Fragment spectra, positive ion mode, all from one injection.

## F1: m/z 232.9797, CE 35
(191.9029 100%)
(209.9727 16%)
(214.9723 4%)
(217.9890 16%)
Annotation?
Likely inorganic or metal-containing ion. This scan alone may not settle the call. Confidence 0.78. RT 9.0 min.

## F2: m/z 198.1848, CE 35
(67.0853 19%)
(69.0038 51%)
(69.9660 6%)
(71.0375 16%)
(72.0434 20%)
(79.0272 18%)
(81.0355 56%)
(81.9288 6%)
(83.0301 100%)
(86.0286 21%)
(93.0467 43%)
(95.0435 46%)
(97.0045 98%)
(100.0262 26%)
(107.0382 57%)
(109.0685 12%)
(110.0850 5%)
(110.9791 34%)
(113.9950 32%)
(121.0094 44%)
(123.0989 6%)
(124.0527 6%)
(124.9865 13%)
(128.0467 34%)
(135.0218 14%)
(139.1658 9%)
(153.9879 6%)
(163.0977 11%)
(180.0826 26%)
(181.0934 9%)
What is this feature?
Best ion formula, uncertain: C12H24NO+. This scan alone may not settle the call. Much of the strong signal is not assigned to this ion. RT 9.2 min.

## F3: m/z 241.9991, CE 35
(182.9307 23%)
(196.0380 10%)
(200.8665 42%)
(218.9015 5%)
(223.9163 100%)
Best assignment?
Likely inorganic or metal-containing ion. This scan alone may not settle the call. Confidence 0.78. RT 9.3 min.

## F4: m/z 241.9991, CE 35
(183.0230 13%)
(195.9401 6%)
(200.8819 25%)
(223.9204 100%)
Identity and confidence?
Likely inorganic or metal-containing ion. Confidence 0.65. RT 9.3 min.

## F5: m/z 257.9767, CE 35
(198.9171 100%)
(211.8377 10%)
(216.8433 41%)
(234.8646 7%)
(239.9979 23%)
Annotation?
Likely inorganic or metal-containing ion. Confidence 0.65. RT 9.4 min.

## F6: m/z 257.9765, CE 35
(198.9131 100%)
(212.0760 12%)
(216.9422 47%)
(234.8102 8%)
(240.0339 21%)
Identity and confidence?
Likely inorganic or metal-containing ion. Confidence 0.80. RT 9.4 min.

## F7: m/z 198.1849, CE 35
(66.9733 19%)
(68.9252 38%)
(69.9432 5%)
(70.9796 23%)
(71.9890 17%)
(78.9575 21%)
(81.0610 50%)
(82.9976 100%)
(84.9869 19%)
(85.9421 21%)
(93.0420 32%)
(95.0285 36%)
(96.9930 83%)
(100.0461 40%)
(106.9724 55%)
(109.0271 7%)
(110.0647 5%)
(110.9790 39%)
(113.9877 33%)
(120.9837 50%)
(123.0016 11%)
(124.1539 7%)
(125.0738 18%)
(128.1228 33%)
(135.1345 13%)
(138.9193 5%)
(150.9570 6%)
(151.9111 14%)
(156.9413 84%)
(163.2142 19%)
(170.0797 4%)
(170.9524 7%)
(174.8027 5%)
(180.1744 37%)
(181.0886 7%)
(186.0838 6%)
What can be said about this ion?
Best ion formula, uncertain: C12H24NO+. Much of the strong signal is not assigned to this ion. The spectrum may be mixed. RT 9.2 min.

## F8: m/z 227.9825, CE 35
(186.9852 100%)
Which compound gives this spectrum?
Likely inorganic or metal-containing ion. Confidence 0.65. RT 9.1 min.

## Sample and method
Listed for the study as a whole: Petroselinum crispum, blank sample
MS platform: LTQ-FT (Thermo Fisher Scientific)
This injection: treatment: cultivation shelf grown; organism: Petroselinum crispum; cultivar: Paramount; tissue: shoot
Data set: LC-MS analysis of parsley
Repository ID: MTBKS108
